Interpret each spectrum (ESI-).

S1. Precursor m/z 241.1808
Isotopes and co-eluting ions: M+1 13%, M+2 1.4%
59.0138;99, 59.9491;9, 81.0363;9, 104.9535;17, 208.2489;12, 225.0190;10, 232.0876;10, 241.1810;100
C14H25O3-; most likely C14H26O3 as [M-H]-. No structure assigned. A better scan would help confirm this. tR 8.7 min. Collision energy 40.
Annotated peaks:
- 59.0138 C2H3O2-
- 241.1810 C14H25O3- (precursor)

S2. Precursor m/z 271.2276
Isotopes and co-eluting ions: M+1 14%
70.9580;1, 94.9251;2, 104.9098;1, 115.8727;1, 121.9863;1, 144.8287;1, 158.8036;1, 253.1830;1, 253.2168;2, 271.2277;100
Tentative composition C16H31O3-. tR 8.7 min. Collision energy 40.

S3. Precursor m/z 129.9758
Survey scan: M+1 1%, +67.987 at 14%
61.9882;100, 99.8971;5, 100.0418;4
Likely inorganic or metal-containing ion. A better scan would help confirm this. tR 8.7 min. Collision energy 40.

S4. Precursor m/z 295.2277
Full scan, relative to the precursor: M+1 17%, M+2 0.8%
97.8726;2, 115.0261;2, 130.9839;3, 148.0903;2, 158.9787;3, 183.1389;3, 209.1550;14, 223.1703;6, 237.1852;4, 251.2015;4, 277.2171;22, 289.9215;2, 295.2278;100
C18H31O3-; most likely C18H32O3 as [M-H]-. No structure assigned. Class: Fatty Acyls. tR 8.7 min. Collision energy 40.
Annotated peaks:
- 148.0903 C10H12O-•
- 183.1389 C11H19O2-
- 209.1550 C13H21O2- loss of C5H10O
- 223.1703 C14H23O2- loss of C4H8O
- 237.1852 C15H25O2- loss of C3H6O
- 251.2015 C16H27O2- loss of C2H4O
- 277.2171 C18H29O2- loss of H2O
- 295.2278 C18H31O3- (precursor)

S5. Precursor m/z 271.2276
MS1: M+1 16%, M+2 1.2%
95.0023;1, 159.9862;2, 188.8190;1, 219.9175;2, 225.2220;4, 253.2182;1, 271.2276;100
Composition C16H31O3-; not identified further. tR 8.8 min. Collision energy 40.

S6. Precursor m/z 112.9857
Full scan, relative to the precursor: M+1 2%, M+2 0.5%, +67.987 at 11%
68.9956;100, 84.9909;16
[M-H]- of C2HF3O2; a weak lead is Trifluoroacetic acid, O=C(O)C(F)(F)F or something close to it. tR 8.8 min. Collision energy 40.
Annotated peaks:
- 68.9956 CF3- loss of CO2
- 84.9909 CF3O- loss of CO
Candidates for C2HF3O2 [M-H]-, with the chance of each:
- Trifluoroacetic acid, O=C(O)C(F)(F)F: 48%
- none of these: 52%

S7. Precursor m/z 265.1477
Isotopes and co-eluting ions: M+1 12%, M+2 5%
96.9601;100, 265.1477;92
Likely Dodecyl sulfate, CCCCCCCCCCCCOS(=O)(=O)O or a close isomer (C12H26O4S, [M-H]-). Class: Organic sulfuric acids and derivatives. tR 8.9 min. Collision energy 40.
Annotated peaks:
- 96.9601 HO4S-
- 265.1477 C12H25O4S- (precursor)
Candidates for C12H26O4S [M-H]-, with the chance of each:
- Dodecyl sulfate, CCCCCCCCCCCCOS(=O)(=O)O: 79%
- none of these: 21%

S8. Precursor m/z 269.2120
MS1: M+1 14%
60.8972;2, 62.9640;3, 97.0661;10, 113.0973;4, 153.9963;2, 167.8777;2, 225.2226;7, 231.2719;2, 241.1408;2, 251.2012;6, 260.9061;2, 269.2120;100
Tentatively 7-Keto palmitic acid, CCCCCCCCCC(=O)CCCCCC(=O)O (C16H30O3, [M-H]-). Class: Fatty Acyls. tR 8.9 min. Collision energy 40.
Annotated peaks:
- 97.0661 C6H9O-
- 113.0973 C7H13O-
- 225.2226 C15H29O- loss of CO2
- 251.2012 C16H27O2- loss of H2O
- 269.2120 C16H29O3- (precursor)
Candidates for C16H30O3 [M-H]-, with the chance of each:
- 7-Keto palmitic acid, CCCCCCCCCC(=O)CCCCCC(=O)O: 50%
- 11-Oxohexadecanoic acid, CCCCCC(=O)CCCCCCCCCC(=O)O: 4%
- none of these: 46%

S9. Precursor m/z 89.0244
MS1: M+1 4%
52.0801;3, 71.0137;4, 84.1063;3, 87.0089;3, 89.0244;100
C3H5O3-; most likely C3H6O3 as [M-H]-. No structure assigned. tR 8.9 min. Collision energy 40.

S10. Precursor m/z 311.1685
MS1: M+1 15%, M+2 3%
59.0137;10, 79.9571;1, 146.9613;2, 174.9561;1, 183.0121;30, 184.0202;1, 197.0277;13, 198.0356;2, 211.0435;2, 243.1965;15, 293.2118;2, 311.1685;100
Tentative composition C17H27O3S-. A better scan would help confirm this. tR 9.0 min. Collision energy 40.
Annotated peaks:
- 59.0137 C2H3O2-
- 183.0121 C8H7O3S-
- 197.0277 C9H9O3S-
- 211.0435 C10H11O3S-
- 311.1685 C17H27O3S- (precursor)

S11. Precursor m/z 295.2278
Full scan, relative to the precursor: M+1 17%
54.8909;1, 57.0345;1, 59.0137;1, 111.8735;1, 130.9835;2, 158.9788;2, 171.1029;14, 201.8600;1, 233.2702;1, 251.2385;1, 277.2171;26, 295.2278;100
Probably FA 18:2;O, C18H32O3, as [M-H]-. tR 9.0 min. Collision energy 40.
Annotated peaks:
- 59.0137 C2H3O2-
- 171.1029 C9H15O3-
- 251.2385 C17H31O- loss of CO2
- 277.2171 C18H29O2- loss of H2O
- 295.2278 C18H31O3- (precursor)

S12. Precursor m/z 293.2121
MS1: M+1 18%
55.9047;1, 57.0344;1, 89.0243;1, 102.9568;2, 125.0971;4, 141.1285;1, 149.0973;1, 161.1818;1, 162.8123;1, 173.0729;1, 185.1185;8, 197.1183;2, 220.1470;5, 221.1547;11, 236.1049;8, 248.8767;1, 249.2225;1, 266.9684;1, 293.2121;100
Probably FA 18:3;O, C18H30O3, as [M-H]-. tR 9.0 min. Collision energy 40.
Annotated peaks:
- 57.0344 C3H5O-
- 89.0243 C3H5O3-
- 125.0971 C8H13O-
- 141.1285 C9H17O-
- 149.0973 C10H13O-
- 185.1185 C10H17O3-
- 197.1183 C11H17O3- loss of C7H12
- 220.1470 C14H20O2-•
- 221.1547 C14H21O2- loss of C4H8O
- 249.2225 C17H29O- loss of CO2
- 293.2121 C18H29O3- (precursor)

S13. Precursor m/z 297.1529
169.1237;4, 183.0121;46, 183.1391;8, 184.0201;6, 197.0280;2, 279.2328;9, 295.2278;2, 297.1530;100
Likely metal adduct ion. The spectrum may be mixed. tR 9.0 min. Collision energy 40.

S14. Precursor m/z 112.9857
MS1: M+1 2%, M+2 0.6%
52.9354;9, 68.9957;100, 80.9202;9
Tentatively Trifluoroacetic acid, O=C(O)C(F)(F)F (C2HF3O2, [M-H]-). Class: Carboxylic acids and derivatives. tR 9.0 min. Collision energy 40.
Annotated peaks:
- 68.9957 CF3- loss of CO2
Candidates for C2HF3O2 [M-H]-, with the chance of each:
- Trifluoroacetic acid, O=C(O)C(F)(F)F: 53%
- 2,2-difluoro-2-hydroxyacetyl fluoride, O=C(F)C(O)(F)F: 10%
- 3,3,4-trifluorodioxetane, FC1OOC1(F)F: 5%
- none of these: 32%

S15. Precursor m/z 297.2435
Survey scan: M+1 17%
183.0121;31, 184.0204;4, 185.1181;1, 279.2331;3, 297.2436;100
Composition C18H33O3-; not identified further. tR 9.1 min. Collision energy 40.

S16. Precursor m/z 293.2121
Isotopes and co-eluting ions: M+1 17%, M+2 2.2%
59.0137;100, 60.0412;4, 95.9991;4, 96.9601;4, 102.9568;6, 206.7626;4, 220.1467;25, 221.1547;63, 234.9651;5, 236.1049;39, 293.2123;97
C18H29O3-; most likely C18H30O3 as [M-H]-. No structure assigned. tR 9.1 min. Collision energy 40.
Annotated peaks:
- 59.0137 C2H3O2-
- 220.1467 C14H20O2-•
- 221.1547 C14H21O2- loss of C4H8O
- 293.2123 C18H29O3- (precursor)

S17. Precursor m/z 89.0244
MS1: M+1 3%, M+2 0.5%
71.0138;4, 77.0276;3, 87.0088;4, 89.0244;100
C3H5O3-; most likely C3H6O3 as [M-H]-. No structure assigned. tR 9.1 min. Collision energy 40.

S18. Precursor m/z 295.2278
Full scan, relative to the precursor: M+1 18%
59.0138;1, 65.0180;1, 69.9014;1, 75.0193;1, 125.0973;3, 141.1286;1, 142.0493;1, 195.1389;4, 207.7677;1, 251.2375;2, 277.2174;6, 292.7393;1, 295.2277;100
Tentatively the lipid FA 18:2;O (C18H32O3, [M-H]-). A better scan would help confirm this. tR 9.1 min. Collision energy 40.
Annotated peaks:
- 59.0138 C2H3O2-
- 125.0973 C8H13O-
- 141.1286 C9H17O-
- 195.1389 C12H19O2-
- 251.2375 C17H31O- loss of CO2
- 277.2174 C18H29O2- loss of H2O
- 295.2277 C18H31O3- (precursor)

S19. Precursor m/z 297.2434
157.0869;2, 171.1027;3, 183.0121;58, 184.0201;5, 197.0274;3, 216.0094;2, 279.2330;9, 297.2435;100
Composition C18H33O3-; not identified further. The spectrum may be mixed. tR 9.1 min. Collision energy 40.

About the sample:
Species: Mus musculus
MS platform: Thermo Q Exactive HF hybrid Orbitrap
Study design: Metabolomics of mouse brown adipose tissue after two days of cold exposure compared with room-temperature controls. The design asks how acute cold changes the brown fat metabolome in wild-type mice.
Run details: treatment: room temperature control 23 C; time: 2 days; method: negative mode, BEH C18; genotype: wild type; material: brown adipose tissue
Data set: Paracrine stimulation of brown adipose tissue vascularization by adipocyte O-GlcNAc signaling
